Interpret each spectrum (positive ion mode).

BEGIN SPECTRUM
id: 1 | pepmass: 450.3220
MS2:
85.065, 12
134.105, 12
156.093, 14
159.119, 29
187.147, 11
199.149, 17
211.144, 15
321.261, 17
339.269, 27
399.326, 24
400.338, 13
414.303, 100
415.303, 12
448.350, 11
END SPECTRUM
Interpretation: The ion is C26H44NO5+. Eluted at 4.1 min.

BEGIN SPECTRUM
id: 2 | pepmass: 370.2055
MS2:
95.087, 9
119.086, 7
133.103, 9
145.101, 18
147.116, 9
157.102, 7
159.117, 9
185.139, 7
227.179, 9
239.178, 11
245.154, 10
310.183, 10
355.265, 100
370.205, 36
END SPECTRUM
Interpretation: Best ion formula, uncertain: C19H32NO4S+. A better scan would help confirm this. Much of the strong signal is not assigned to this ion. Eluted at 4.1 min.

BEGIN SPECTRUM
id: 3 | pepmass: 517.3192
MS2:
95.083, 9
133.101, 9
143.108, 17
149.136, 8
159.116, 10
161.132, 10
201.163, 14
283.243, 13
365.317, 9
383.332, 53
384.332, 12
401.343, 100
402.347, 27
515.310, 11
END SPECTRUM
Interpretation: The ion is C27H49O7S+. Eluted at 4.1 min.

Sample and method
Organism: Homo sapiens
Acquired on: maXis
Study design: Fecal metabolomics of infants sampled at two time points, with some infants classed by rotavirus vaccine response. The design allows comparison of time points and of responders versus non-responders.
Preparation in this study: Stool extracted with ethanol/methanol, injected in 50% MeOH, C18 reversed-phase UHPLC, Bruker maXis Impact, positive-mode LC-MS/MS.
Recent antibiotic use: <1 month
Material: stool
Extract: ethanol extraction
Data set: CMI - UVA Fecal Metabolomics 10.11.2018
Repository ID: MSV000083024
